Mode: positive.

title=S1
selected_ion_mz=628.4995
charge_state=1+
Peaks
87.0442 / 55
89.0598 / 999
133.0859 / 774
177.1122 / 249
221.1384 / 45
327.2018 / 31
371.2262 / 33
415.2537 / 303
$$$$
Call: Tentatively CCCCCCCCCCCCCCOCCOCCOCCOCCOCCOCCOCCOCCOCCO or a related isomer (C32H66O10, [M+NH4]+). Likely class: Organooxygen compounds. Confidence 0.66. It comes off at 393 s.
Structure candidates for C32H66O10 [M+NH4]+, most likely first: CCCCCCCCCCCCCCOCCOCCOCCOCCOCCOCCOCCOCCOCCO, p=0.66; other, p=0.34
Annotated peaks: 87.0442 = C4H7O2+; 89.0598 = C4H9O2+; 133.0859 = C6H13O3+; 177.1122 = C8H17O4+; 221.1384 = C10H21O5+; 415.2537 = C18H39O10+

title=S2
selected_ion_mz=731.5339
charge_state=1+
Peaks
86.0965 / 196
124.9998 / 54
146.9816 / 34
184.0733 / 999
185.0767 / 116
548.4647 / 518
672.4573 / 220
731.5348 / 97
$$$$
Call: Losses from the precursor: C3H9N to 672.4573. Fragments with one fitting formula: 86.0965 C5H12N+. No confident formula. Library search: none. It comes off at 410 s.

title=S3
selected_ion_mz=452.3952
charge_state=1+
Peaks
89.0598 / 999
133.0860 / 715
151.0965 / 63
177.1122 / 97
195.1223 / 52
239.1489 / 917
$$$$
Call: [M+NH4]+ of C24H50O6; probably CCCCCCCCCCCCCCOCCOCCOCCOCCOCCO or a near isomer. Likely class: Organooxygen compounds. Confidence 0.75. It comes off at 405 s.
Structure candidates for C24H50O6 [M+NH4]+, most likely first: CCCCCCCCCCCCCCOCCOCCOCCOCCOCCO, p=0.75; other, p=0.25
Annotated peaks: 151.0965 = C6H15O4+; 195.1223 = C8H19O5+; 239.1489 = C10H23O6+

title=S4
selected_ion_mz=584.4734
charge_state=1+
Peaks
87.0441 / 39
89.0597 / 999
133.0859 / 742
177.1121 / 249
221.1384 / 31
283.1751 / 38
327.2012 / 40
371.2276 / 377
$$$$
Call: Tentatively CCCCCCCCCCCCCCOCCOCCOCCOCCOCCOCCOCCOCCO or a related isomer (C30H62O9, [M+NH4]+). Likely class: Organooxygen compounds. Confidence 0.63. It comes off at 395 s.
Structure candidates for C30H62O9 [M+NH4]+, most likely first: CCCCCCCCCCCCCCOCCOCCOCCOCCOCCOCCOCCOCCO, p=0.63; other, p=0.37
Annotated peaks: 89.0597 = C4H9O2+; 133.0859 = C6H13O3+; 177.1121 = C8H17O4+; 371.2276 = C16H35O9+

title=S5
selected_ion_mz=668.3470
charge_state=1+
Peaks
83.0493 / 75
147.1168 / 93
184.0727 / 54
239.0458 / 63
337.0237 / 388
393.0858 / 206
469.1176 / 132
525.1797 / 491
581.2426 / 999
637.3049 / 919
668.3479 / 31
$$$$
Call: Losses from the precursor: CH5N to 637.3049. Fragments with one fitting formula: 147.1168 C11H15+. Formula candidates: C34H54NO10S+ (100% of fragment height). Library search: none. It comes off at 438 s.

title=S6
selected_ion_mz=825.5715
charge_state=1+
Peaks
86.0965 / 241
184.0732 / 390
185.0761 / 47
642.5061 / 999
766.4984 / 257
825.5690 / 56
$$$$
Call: Ion C43H83N2NaO9P+, likely [M+Na]+ of C43H83N2O9P; structure open. Likely class: Sphingolipids. Confidence 0.79. It comes off at 466 s.
Structure candidates for C43H83N2O9P [M+Na]+, most likely first: CCCCCCCCCCCCCC=CC(O)C(COP(=O)([O-])OCC[N+](C)(C)C)NC(=O)CCCCCCC1C(O)CC(O)C1C=CC(O)CCCCC, p=0.17; other, p=0.83
Annotated peaks: 86.0965 = C5H12N+; 766.4984 = C40H74NNaO9P+ (loss of C3H9N); 825.5690 = C43H83N2NaO9P+ precursor

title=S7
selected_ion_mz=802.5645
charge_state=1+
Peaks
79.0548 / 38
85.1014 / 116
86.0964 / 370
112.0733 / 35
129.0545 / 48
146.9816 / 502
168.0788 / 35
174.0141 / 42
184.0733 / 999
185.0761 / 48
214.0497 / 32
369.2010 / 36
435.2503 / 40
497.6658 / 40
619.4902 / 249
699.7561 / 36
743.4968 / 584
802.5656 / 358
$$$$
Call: Fragments with one fitting formula: 86.0964 C5H12N+, 85.1014 C6H13+. No confident formula. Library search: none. It comes off at 435 s.

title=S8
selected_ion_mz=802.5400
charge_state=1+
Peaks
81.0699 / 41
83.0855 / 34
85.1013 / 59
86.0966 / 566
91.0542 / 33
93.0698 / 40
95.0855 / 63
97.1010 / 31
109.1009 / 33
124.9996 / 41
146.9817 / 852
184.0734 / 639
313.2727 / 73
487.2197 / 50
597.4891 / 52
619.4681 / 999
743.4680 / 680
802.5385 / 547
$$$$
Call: Ion formula probably C44H78NNaO8P+. Likely class: Glycerophospholipids. Confidence 0.66. It comes off at 469 s.
Annotated peaks: 81.0699 = C6H9+; 85.1013 = C6H13+; 86.0966 = C5H12N+; 95.0855 = C7H11+; 146.9817 = C2H5NaO4P+; 313.2727 = C19H37O3+; 487.2197 = C25H37NaO6P+; 743.4680 = C41H69NaO8P+ (loss of C3H9N); 802.5385 = C44H78NNaO8P+ precursor

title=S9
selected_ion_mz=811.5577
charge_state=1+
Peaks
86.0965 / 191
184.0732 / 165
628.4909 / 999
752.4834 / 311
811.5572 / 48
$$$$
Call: Ion C42H81N2NaO9P+, likely [M+Na]+ of C42H81N2O9P; structure open. Confidence 0.79. It comes off at 429 s.
Structure candidates for C42H81N2O9P [M+Na]+, most likely first: CCCCCCCCCCCCCCCCC(O)C(COP(=O)([O-])OCC[N+](C)(C)C)NC(=O)CC=CCC1C(O)CC(O)C1C=CC(O)CCCCC, p=0.08; CCCCCCCCCCCCC=CC(O)C(COP(=O)([O-])OCC[N+](C)(C)C)NC(=O)CCCCCCC1C(O)CC(O)C1C=CC(O)CCCCC, p=0.08; other, p=0.84
Annotated peaks: 86.0965 = C5H12N+; 752.4834 = C39H72NNaO9P+ (loss of C3H9N); 811.5572 = C42H81N2NaO9P+ precursor

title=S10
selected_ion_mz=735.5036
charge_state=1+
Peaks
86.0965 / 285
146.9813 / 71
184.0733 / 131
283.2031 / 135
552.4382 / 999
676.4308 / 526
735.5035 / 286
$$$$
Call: A weak lead: SM 34:4;O3, C39H73N2O7P, [M+Na]+. Confidence 0.66. It comes off at 465 s.
Annotated peaks: 86.0965 = C5H12N+; 676.4308 = C36H64NNaO7P+ (loss of C3H9N); 735.5035 = C39H73N2NaO7P+ precursor

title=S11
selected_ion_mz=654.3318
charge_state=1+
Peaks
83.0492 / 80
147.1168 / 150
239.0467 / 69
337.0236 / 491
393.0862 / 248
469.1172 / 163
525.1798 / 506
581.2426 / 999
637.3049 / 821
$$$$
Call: [M+NH4]+ of C33H50O8P2; best candidate, uncertain: CC(C)(C)c1ccc(OP2(=O)OCC3(CO2)COP(=O)(Oc2ccc(C(C)(C)C)cc2C(C)(C)C)OC3)c(C(C)(C)C)c1. Likely class: Organic phosphoric acids and derivatives. Confidence 0.66. It comes off at 437 s.
Structure candidates for C33H50O8P2 [M+NH4]+, most likely first: CC(C)(C)c1ccc(OP2(=O)OCC3(CO2)COP(=O)(Oc2ccc(C(C)(C)C)cc2C(C)(C)C)OC3)c(C(C)(C)C)c1, p=0.66; other, p=0.34
Annotated peaks: 83.0492 = C5H7O+; 147.1168 = C11H15+; 239.0467 = C11H12O4P+; 393.0862 = C15H23O8P2+; 469.1172 = C21H27O8P2+; 525.1798 = C25H35O8P2+; 581.2426 = C29H43O8P2+ (loss of C4H11N); 637.3049 = C33H51O8P2+ (loss of NH3)

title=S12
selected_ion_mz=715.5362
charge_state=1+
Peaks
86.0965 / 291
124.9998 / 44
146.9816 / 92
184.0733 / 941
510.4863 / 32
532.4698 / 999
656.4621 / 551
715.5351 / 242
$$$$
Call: The ion is C37H77N2NaO7P+. A better scan would help confirm this. Confidence 0.94. It comes off at 400 s.
Annotated peaks: 86.0965 = C5H12N+; 146.9816 = C2H5NaO4P+; 656.4621 = C34H68NNaO7P+ (loss of C3H9N); 715.5351 = C37H77N2NaO7P+ precursor

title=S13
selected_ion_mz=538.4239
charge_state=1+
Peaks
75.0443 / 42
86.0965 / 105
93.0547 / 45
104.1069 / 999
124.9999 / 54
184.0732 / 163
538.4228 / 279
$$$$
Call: Ion C28H61NO6P+, likely [M+H]+ of C28H60NO6P; structure open. Likely class: Glycerophospholipids. Confidence 0.87. It comes off at 404 s.
Annotated peaks: 75.0443 = C3H7O2+; 86.0965 = C5H12N+; 93.0547 = C3H9O3+; 104.1069 = C5H14NO+; 124.9999 = C2H6O4P+; 538.4228 = C28H61NO6P+ precursor

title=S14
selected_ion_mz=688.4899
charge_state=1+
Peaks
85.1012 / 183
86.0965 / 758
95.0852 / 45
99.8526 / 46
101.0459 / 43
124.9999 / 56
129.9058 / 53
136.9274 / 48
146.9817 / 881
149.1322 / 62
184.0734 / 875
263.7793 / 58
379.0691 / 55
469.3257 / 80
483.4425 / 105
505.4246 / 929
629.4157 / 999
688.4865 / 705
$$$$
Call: Losses from the precursor: C3H9N to 629.4157. Formula candidates: C35H72NNaO8P+ (81% of fragment height). If right, neutral C35H72NO8P, [M+Na]+. If C35H72NNaO8P+: fragment formulas: 629.4157 C32H63NaO8P+, 483.4425 C30H59O4+, 469.3257 C23H50O7P+, 149.1322 C11H17+, 146.9817 C2H5NaO4P+, 95.0852 C7H11+, 86.0965 C5H12N+, 85.1012 C6H13+. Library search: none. It comes off at 392 s.

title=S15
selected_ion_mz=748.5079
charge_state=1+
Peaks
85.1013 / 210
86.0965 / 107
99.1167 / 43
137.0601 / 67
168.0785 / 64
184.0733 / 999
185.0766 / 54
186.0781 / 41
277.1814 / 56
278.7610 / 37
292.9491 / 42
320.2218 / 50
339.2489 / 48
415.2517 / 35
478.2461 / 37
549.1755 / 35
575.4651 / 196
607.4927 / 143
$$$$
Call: Losses from the precursor: C2H8NO4P to 607.4927. Fragments with one fitting formula: 86.0965 C5H12N+, 85.1013 C6H13+. No confident formula. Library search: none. It comes off at 480 s.

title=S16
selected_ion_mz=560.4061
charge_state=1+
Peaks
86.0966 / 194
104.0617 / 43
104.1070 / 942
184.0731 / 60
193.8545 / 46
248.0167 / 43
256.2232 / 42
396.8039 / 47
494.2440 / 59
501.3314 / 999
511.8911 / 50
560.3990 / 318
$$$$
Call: Likely the lipid LPC O-20:0 (C28H60NO6P, [M+Na]+). Confidence 0.76. It comes off at 404 s.
Annotated peaks: 86.0966 = C5H12N+; 104.1070 = C5H14NO+; 501.3314 = C25H51NaO6P+ (loss of C3H9N); 560.3990 = C28H60NNaO6P+ precursor

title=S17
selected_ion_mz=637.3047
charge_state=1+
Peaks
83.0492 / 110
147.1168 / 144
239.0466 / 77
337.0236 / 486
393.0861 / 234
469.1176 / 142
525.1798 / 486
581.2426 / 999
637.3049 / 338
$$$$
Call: Ion formula probably C33H51O8P2+. Likely class: Organic phosphoric acids and derivatives. Confidence 0.63. It comes off at 440 s.
Annotated peaks: 83.0492 = C5H7O+; 147.1168 = C11H15+; 239.0466 = C11H12O4P+; 393.0861 = C15H23O8P2+; 469.1176 = C21H27O8P2+; 525.1798 = C25H35O8P2+; 581.2426 = C29H43O8P2+ (loss of C4H8); 637.3049 = C33H51O8P2+ precursor

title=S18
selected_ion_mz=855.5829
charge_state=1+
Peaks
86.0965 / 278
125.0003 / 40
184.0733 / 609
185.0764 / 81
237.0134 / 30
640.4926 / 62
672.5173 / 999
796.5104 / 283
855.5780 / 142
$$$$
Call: Losses from the precursor: C3H9N to 796.5104. Fragments with one fitting formula: 86.0965 C5H12N+. No confident formula. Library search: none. It comes off at 427 s.

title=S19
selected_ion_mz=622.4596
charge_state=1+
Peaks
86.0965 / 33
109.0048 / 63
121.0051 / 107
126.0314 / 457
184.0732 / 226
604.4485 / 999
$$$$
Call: Losses from the precursor: H2O to 604.4485. Formula candidates: C36H65NO5P+ (93% of fragment height). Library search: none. It comes off at 403 s.

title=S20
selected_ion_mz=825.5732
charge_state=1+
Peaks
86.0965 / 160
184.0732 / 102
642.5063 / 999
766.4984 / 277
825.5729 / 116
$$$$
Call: Ion C43H83N2NaO9P+, likely [M+Na]+ of C43H83N2O9P; structure open. Confidence 0.79. It comes off at 428 s.
Structure candidates for C43H83N2O9P [M+Na]+, most likely first: CCCCCCCCCCCCCC=CC(O)C(COP(=O)([O-])OCC[N+](C)(C)C)NC(=O)CCCCCCC1C(O)CC(O)C1C=CC(O)CCCCC, p=0.17; other, p=0.83
Annotated peaks: 86.0965 = C5H12N+; 766.4984 = C40H74NNaO9P+ (loss of C3H9N); 825.5729 = C43H83N2NaO9P+ precursor

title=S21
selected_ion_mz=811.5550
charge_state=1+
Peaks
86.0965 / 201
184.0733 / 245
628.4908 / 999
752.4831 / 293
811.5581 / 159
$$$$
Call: Ion C42H81N2NaO9P+, likely [M+Na]+ of C42H81N2O9P; structure open. Likely class: Sphingolipids. Confidence 0.79. It comes off at 408 s.
Structure candidates for C42H81N2O9P [M+Na]+, most likely first: CCCCCCCCCCCCCCCCC(O)C(COP(=O)([O-])OCC[N+](C)(C)C)NC(=O)CC=CCC1C(O)CC(O)C1C=CC(O)CCCCC, p=0.08; CCCCCCCCCCCCC=CC(O)C(COP(=O)([O-])OCC[N+](C)(C)C)NC(=O)CCCCCCC1C(O)CC(O)C1C=CC(O)CCCCC, p=0.08; other, p=0.84
Annotated peaks: 86.0965 = C5H12N+; 752.4831 = C39H72NNaO9P+ (loss of C3H9N); 811.5581 = C42H81N2NaO9P+ precursor

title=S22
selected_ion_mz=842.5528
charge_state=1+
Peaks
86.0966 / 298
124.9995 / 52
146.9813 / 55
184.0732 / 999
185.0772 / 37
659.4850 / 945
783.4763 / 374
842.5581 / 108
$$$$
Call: Losses from the precursor: C3H9N to 783.4763. Fragments with one fitting formula: 86.0966 C5H12N+. No confident formula. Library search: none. It comes off at 458 s.

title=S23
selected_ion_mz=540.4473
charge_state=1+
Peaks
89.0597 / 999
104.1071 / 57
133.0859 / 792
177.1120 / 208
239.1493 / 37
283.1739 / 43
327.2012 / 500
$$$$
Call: Tentatively CCCCCCCCCCCCCCOCCOCCOCCOCCOCCOCCOCCO or a related isomer (C28H58O8, [M+NH4]+). Likely class: Organooxygen compounds. Confidence 0.61. It comes off at 402 s.
Structure candidates for C28H58O8 [M+NH4]+, most likely first: CCCCCCCCCCCCCCOCCOCCOCCOCCOCCOCCOCCO, p=0.61; other, p=0.39
Annotated peaks: 283.1739 = C12H27O7+; 327.2012 = C14H31O8+

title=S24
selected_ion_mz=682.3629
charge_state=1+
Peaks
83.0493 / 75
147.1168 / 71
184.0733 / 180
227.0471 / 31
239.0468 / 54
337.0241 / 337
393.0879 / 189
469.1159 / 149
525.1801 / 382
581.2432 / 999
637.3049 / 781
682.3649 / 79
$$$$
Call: Losses from the precursor: C2H7N to 637.3049. Fragments with one fitting formula: 147.1168 C11H15+. No confident formula. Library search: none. It comes off at 438 s.

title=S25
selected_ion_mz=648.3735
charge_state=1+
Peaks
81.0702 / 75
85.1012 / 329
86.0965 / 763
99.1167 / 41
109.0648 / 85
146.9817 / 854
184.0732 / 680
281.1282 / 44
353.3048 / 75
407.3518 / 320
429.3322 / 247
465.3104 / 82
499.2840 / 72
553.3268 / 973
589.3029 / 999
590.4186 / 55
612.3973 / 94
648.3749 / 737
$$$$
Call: Losses from the precursor: C3H9N to 589.3029. Fragments with one fitting formula: 86.0965 C5H12N+, 85.1012 C6H13+, 81.0702 C6H9+. No confident formula. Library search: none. It comes off at 401 s.

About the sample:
Species: Tunicata
Acquired on: 6545 Q-TOF LC/MS
Study design: Tunicates (mainly Didemnum and Lissoclinum) were collected in 2018 and extracted for LC-MS/MS natural product profiling. The runs are specimen extracts, fractions and blanks.
Preparation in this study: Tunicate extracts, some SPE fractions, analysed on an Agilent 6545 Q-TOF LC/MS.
Method: Agilent 6545 Q-TOF LC/MS
Material: tunicate
Data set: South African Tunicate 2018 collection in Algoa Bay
